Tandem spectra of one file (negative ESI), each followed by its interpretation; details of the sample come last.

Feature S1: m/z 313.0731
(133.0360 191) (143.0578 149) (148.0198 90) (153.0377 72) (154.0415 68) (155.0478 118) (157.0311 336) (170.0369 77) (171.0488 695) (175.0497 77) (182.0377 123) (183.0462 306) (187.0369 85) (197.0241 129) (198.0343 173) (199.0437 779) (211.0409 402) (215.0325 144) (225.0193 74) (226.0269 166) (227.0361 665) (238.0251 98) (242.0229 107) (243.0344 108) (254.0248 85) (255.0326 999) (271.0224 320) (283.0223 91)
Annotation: Ion C17H13O6-, likely [M-H]- of C17H14O6; structure open. Much of the strong signal is not assigned to this ion.

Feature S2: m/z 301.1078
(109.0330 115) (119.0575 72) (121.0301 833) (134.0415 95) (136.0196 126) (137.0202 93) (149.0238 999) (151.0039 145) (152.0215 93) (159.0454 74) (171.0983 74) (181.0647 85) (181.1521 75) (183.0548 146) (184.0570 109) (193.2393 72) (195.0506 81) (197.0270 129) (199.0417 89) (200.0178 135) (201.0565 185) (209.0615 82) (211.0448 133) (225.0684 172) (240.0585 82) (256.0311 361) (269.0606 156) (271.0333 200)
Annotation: Ion formula probably C17H17O5-.
Peak assignments: 209.0615: C14H9O2- (loss of C3H8O3); 201.0565: C12H9O3-; 159.0454: C10H7O2-; 149.0238: C8H5O3-; 121.0301: C7H5O2-

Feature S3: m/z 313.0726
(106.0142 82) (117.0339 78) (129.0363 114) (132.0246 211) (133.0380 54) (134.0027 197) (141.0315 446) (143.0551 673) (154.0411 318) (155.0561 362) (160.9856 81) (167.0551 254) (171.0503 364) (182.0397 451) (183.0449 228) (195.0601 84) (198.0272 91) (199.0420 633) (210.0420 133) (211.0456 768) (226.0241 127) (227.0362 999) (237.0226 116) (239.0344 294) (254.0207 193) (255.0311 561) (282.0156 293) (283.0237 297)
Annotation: Ion formula C17H13O6-; adduct and structure open.

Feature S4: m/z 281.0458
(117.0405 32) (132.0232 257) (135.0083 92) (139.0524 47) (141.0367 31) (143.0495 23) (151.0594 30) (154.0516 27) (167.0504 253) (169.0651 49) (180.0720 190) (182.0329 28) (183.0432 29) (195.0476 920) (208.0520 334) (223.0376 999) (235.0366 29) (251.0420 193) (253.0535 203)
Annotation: Ion C16H9O5-, likely [M-H]- of C16H10O5; structure open. Much of the strong signal is not assigned to this ion.

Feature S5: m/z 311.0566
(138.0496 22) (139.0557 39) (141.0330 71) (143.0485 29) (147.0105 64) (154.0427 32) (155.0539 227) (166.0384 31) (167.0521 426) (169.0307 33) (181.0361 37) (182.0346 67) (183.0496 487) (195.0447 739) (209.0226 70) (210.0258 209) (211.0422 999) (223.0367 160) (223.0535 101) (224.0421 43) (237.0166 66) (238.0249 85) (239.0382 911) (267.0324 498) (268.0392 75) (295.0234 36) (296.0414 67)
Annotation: Ion C17H11O6-, likely [M-H]- of C17H12O6; structure open. Much of the strong signal is not assigned to this ion.

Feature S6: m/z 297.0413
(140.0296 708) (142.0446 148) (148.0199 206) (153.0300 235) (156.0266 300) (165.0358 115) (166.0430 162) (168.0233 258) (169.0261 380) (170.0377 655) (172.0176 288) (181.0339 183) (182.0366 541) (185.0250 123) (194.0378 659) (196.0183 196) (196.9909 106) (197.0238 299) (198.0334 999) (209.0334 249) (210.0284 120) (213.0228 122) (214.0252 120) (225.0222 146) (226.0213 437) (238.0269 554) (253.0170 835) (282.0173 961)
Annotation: Ion C16H9O6-, likely [M-H]- of C16H10O6; structure open.
Peak assignments: 170.0377: C11H6O2-•
Ranked candidates for C16H10O6 [M-H]-: 4',5'-Dihydroxy-7-methoxy-5,2'-oxido-4-phenylcoumarin, COc1cc2oc(O)cc3c4cc(O)c(=O)cc4oc(c1)c23: 14%; 8,9-dihydroxy-10-methoxy-[1]benzofuro[3,2-c]chromen-6-one, COc1c(O)c(O)cc2c1oc1c3ccccc3oc(=O)c21: 12%; Isotrifoliol, COc1cc(O)cc2oc(=O)c3c4ccc(O)cc4oc3c12: 4%; 3'-Methoxycoumestrol, COc1cc2c(cc1O)oc1c3ccc(O)cc3oc(=O)c21: 4%; none of these: 66%

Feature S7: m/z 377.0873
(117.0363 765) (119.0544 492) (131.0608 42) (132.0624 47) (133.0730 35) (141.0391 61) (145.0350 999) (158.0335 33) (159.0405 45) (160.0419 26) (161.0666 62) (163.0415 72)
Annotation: Ion formula probably C17H12F3N4O3-.
Peak assignments: 131.0608: C8H7N2-; 117.0363: C5H6FO2-

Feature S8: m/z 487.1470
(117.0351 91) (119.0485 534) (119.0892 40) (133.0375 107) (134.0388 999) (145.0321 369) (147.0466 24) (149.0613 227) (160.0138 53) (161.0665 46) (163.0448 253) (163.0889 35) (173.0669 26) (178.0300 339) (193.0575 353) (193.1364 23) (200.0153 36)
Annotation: Ion C21H27O13-, likely [M-H]- of C21H28O13; structure open.

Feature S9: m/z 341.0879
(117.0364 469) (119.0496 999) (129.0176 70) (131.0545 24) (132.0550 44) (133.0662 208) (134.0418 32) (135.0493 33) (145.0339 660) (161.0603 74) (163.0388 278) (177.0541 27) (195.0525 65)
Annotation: Ion formula probably C15H17O9-.
